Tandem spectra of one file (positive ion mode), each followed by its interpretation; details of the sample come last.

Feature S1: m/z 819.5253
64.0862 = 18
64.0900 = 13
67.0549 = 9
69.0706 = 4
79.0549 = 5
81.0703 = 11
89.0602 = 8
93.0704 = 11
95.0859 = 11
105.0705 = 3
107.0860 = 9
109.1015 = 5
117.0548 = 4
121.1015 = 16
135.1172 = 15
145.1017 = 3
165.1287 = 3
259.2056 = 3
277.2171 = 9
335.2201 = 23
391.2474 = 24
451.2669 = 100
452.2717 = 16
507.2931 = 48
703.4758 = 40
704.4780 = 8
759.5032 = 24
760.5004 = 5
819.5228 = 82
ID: By mass alone: 107.0860 C8H11+, 95.0859 C7H11+, 93.0704 C7H9+, 89.0602 C4H9O2+, 81.0703 C6H9+, 67.0549 C5H7+. Eluted at 7.8 min.

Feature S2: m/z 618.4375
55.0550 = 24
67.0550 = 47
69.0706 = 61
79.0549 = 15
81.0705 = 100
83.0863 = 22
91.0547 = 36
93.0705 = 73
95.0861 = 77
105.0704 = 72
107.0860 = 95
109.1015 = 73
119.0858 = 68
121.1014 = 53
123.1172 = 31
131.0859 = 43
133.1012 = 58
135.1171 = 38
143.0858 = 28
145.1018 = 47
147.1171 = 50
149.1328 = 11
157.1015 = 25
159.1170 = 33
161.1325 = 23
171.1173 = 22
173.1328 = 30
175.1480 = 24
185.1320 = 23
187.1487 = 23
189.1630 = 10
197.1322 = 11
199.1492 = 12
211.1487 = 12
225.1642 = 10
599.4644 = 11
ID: By mass alone: 173.1328 C13H17+, 171.1173 C13H15+, 161.1325 C12H17+, 159.1170 C12H15+, 157.1015 C12H13+, 149.1328 C11H17+, 143.0858 C11H11+, 131.0859 C10H11+, 119.0858 C9H11+, 109.1015 C8H13+, 107.0860 C8H11+, 105.0704 C8H9+, 95.0861 C7H11+, 93.0705 C7H9+, 91.0547 C7H7+, 83.0863 C6H11+, 81.0705 C6H9+, 79.0549 C6H7+, 69.0706 C5H9+, 67.0550 C5H7+, 55.0550 C4H7+. Commonly read as 91.0547 (benzyl or tropylium), though other structures fit. Eluted at 7.8 min.

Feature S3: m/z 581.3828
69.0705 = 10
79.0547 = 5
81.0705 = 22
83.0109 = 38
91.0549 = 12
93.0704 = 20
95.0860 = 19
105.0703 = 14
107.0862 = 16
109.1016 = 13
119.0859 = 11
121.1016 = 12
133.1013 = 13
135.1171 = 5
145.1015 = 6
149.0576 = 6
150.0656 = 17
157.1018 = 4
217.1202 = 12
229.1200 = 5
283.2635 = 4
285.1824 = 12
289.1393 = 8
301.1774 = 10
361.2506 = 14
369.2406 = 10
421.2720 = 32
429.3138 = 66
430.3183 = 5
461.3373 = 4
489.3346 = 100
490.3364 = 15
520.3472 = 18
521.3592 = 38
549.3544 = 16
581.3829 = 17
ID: By mass alone: 119.0859 C9H11+, 109.1016 C8H13+, 107.0862 C8H11+, 105.0703 C8H9+, 95.0860 C7H11+, 93.0704 C7H9+, 91.0549 C7H7+, 81.0705 C6H9+, 79.0547 C6H7+, 69.0705 C5H9+. Eluted at 7.8 min.

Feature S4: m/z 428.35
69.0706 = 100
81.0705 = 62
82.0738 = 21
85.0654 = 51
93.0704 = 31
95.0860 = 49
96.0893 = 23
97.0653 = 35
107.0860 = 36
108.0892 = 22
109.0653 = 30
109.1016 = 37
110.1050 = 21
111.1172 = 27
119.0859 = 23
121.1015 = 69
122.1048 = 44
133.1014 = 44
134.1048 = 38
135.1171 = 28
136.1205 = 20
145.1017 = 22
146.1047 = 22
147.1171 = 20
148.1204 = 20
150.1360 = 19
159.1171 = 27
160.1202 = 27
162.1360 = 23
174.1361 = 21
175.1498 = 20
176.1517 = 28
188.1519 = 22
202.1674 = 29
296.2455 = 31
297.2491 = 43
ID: By mass alone: 159.1171 C12H15+, 119.0859 C9H11+, 111.1172 C8H15+, 109.1016 C8H13+, 109.0653 C7H9O+, 107.0860 C8H11+, 97.0653 C6H9O+, 95.0860 C7H11+, 93.0704 C7H9+, 85.0654 C5H9O+, 81.0705 C6H9+, 69.0706 C5H9+. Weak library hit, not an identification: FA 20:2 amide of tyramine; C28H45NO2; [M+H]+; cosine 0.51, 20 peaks. Eluted at 7.8 min.

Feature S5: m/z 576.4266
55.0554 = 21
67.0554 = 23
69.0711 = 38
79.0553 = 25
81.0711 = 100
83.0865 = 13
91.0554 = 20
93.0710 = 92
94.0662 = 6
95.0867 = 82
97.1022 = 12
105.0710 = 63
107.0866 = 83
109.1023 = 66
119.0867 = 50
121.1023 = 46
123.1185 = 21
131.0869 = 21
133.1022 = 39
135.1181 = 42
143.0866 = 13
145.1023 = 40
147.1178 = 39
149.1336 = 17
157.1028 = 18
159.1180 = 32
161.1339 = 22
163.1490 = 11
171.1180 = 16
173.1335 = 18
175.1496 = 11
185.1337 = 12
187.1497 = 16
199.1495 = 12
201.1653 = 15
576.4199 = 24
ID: By mass alone: 173.1335 C13H17+, 171.1180 C13H15+, 163.1490 C12H19+, 149.1336 C11H17+, 143.0866 C11H11+, 97.1022 C7H13+, 83.0865 C6H11+. Eluted at 7.8 min.

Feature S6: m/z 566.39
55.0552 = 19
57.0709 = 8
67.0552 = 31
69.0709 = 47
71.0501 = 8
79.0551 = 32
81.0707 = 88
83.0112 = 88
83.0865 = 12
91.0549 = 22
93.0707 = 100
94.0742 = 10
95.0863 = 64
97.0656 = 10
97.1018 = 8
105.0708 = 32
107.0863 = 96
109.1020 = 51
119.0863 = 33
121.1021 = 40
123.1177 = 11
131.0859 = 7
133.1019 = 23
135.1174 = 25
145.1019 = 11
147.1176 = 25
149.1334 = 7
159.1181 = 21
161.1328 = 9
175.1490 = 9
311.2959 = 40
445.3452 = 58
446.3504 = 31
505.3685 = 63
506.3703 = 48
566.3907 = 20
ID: By mass alone: 161.1328 C12H17+, 149.1334 C11H17+, 131.0859 C10H11+, 119.0863 C9H11+, 109.1020 C8H13+, 107.0863 C8H11+, 105.0708 C8H9+, 97.1018 C7H13+, 97.0656 C6H9O+, 95.0863 C7H11+, 93.0707 C7H9+, 91.0549 C7H7+, 83.0865 C6H11+, 81.0707 C6H9+, 79.0551 C6H7+, 71.0501 C4H7O+, 67.0552 C5H7+. Commonly read as 91.0549 (benzyl or tropylium), though other structures fit. Eluted at 7.8 min.

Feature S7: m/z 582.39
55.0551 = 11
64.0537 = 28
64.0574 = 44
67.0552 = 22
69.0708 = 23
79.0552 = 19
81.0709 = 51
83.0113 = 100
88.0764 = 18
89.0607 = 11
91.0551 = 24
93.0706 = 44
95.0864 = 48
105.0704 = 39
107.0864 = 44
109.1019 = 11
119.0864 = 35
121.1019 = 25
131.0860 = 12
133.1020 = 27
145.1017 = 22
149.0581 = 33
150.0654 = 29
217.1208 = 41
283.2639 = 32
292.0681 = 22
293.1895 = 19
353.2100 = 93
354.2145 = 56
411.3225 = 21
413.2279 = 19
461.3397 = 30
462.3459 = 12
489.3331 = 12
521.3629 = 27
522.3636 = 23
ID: By mass alone: 131.0860 C10H11+, 119.0864 C9H11+, 109.1019 C8H13+, 107.0864 C8H11+, 105.0704 C8H9+, 95.0864 C7H11+, 93.0706 C7H9+, 91.0551 C7H7+, 89.0607 C4H9O2+, 88.0764 C4H10NO+, 79.0552 C6H7+, 69.0708 C5H9+, 67.0552 C5H7+, 55.0551 C4H7+. Commonly read as 91.0551 (benzyl or tropylium), though other structures fit. Eluted at 7.9 min.

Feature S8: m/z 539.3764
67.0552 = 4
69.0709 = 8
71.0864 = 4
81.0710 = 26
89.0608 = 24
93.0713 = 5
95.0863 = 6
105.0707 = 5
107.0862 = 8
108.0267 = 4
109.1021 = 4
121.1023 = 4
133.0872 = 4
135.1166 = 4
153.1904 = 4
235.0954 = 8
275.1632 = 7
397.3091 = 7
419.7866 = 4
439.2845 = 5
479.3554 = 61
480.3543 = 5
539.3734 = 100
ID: By mass alone: 109.1021 C8H13+, 107.0862 C8H11+, 105.0707 C8H9+, 95.0863 C7H11+, 71.0864 C5H11+, 67.0552 C5H7+. Eluted at 7.9 min.

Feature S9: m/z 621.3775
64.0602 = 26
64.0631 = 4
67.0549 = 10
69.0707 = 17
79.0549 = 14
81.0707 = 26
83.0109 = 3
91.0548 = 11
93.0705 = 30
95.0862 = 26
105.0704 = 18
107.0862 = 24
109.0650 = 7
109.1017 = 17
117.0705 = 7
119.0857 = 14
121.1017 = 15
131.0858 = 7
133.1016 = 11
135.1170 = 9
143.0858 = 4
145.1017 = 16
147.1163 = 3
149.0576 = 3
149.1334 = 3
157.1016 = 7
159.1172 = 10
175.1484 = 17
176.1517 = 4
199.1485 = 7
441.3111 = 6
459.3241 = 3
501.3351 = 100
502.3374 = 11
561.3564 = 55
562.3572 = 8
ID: By mass alone: 159.1172 C12H15+, 157.1016 C12H13+, 131.0858 C10H11+, 119.0857 C9H11+, 117.0705 C9H9+, 109.1017 C8H13+, 109.0650 C7H9O+, 107.0862 C8H11+, 105.0704 C8H9+, 95.0862 C7H11+, 93.0705 C7H9+, 91.0548 C7H7+, 81.0707 C6H9+, 79.0549 C6H7+, 69.0707 C5H9+, 67.0549 C5H7+. Eluted at 7.9 min.

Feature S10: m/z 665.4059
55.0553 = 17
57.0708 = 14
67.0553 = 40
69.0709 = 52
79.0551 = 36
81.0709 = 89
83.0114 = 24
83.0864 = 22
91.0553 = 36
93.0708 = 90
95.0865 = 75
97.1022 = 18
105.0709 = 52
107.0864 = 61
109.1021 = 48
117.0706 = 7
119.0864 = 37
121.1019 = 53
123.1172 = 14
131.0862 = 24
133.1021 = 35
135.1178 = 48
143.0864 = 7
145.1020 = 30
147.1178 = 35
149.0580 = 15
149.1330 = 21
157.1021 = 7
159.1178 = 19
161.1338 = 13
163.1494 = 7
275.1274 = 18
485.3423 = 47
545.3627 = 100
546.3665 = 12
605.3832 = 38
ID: By mass alone: 159.1178 C12H15+, 157.1021 C12H13+, 149.1330 C11H17+, 143.0864 C11H11+, 131.0862 C10H11+, 119.0864 C9H11+, 117.0706 C9H9+, 109.1021 C8H13+, 107.0864 C8H11+, 105.0709 C8H9+, 95.0865 C7H11+, 93.0708 C7H9+, 83.0864 C6H11+, 81.0709 C6H9+, 79.0551 C6H7+, 57.0708 C4H9+. Eluted at 7.9 min.

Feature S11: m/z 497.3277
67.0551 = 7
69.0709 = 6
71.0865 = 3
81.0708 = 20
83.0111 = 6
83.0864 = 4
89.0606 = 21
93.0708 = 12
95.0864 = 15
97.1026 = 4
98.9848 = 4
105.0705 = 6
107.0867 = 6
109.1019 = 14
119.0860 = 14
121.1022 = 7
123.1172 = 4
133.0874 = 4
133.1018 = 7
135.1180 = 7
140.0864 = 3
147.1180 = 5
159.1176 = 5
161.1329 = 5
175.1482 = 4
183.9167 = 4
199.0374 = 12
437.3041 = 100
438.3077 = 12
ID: By mass alone: 161.1329 C12H17+, 159.1176 C12H15+, 119.0860 C9H11+, 109.1019 C8H13+, 105.0705 C8H9+, 95.0864 C7H11+, 93.0708 C7H9+, 89.0606 C4H9O2+, 81.0708 C6H9+, 67.0551 C5H7+. Commonly read as 89.0606 (polyethylene glycol unit), though other structures fit. Eluted at 7.9 min.

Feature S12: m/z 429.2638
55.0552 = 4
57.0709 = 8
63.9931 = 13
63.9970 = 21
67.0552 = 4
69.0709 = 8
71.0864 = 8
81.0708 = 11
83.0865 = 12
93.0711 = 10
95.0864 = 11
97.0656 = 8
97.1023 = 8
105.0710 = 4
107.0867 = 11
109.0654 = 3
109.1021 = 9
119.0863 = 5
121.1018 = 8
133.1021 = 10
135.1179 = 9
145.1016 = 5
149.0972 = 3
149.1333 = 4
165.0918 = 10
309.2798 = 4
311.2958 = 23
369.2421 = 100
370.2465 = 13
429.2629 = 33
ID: By mass alone: 109.1021 C8H13+, 97.0656 C6H9O+, 95.0864 C7H11+, 83.0865 C6H11+, 81.0708 C6H9+, 71.0864 C5H11+. Eluted at 7.9 min.

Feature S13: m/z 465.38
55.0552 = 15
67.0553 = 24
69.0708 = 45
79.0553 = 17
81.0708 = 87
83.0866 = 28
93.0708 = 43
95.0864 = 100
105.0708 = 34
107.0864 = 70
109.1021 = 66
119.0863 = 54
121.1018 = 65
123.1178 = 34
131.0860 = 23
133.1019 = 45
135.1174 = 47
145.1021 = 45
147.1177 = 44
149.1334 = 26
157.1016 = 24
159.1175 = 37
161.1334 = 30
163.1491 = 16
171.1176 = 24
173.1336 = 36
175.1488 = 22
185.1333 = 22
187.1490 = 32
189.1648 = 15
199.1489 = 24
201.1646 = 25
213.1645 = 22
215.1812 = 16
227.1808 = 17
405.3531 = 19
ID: By mass alone: 173.1336 C13H17+, 171.1176 C13H15+, 163.1491 C12H19+, 161.1334 C12H17+, 159.1175 C12H15+, 157.1016 C12H13+, 149.1334 C11H17+, 131.0860 C10H11+, 119.0863 C9H11+, 109.1021 C8H13+, 107.0864 C8H11+, 105.0708 C8H9+, 95.0864 C7H11+, 93.0708 C7H9+, 81.0708 C6H9+, 69.0708 C5H9+. Eluted at 7.9 min.

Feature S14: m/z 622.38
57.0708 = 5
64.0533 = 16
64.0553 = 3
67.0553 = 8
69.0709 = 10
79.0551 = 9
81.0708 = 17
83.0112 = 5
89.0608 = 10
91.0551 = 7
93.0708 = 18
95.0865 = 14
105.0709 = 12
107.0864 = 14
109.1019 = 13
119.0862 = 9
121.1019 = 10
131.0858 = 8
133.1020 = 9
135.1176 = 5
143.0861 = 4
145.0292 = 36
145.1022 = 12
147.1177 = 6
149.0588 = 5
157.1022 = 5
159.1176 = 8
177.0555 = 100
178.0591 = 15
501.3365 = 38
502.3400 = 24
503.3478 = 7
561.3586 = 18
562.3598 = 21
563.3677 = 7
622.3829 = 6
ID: By mass alone: 159.1176 C12H15+, 157.1022 C12H13+, 131.0858 C10H11+, 119.0862 C9H11+, 109.1019 C8H13+, 107.0864 C8H11+, 105.0709 C8H9+, 95.0865 C7H11+, 93.0708 C7H9+, 91.0551 C7H7+, 81.0708 C6H9+, 79.0551 C6H7+, 57.0708 C4H9+. Eluted at 8.0 min.

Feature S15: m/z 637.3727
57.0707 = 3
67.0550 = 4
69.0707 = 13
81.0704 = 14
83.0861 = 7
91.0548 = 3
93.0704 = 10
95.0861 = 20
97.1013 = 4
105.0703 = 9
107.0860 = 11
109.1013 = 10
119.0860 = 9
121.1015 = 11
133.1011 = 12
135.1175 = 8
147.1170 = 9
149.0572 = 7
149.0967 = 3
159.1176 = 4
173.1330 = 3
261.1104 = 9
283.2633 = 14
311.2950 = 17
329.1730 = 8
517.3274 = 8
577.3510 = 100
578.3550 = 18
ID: By mass alone: 119.0860 C9H11+, 109.1013 C8H13+, 107.0860 C8H11+, 105.0703 C8H9+, 95.0861 C7H11+, 93.0704 C7H9+, 83.0861 C6H11+, 81.0704 C6H9+, 69.0707 C5H9+. Eluted at 8.0 min.

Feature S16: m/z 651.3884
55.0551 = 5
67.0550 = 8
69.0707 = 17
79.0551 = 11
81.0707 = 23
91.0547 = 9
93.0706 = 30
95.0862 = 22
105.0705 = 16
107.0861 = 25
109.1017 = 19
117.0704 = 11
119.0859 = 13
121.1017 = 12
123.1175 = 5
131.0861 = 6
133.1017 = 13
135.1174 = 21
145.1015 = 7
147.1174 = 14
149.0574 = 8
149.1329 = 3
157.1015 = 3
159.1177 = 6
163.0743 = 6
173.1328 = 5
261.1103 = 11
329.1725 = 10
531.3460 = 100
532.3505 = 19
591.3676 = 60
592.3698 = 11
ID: By mass alone: 159.1177 C12H15+, 131.0861 C10H11+, 119.0859 C9H11+, 117.0704 C9H9+, 109.1017 C8H13+, 107.0861 C8H11+, 105.0705 C8H9+, 95.0862 C7H11+, 93.0706 C7H9+, 91.0547 C7H7+, 81.0707 C6H9+, 79.0551 C6H7+, 69.0707 C5H9+, 67.0550 C5H7+, 55.0551 C4H7+. Eluted at 8.0 min.

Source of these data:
Organism or sample type: Euphorbiaceae
Mass spectrometer: Q-Exactive Plus
Preparation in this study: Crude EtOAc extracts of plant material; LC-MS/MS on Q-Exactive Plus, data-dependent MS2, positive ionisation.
Extract: ethyl acetate
Material: plant crude extract
Setting: New Caledonia
Method: Q-Exactive Plus, ddMS2, positive mode
Project: New Caledonian Euphorbiaceae part2
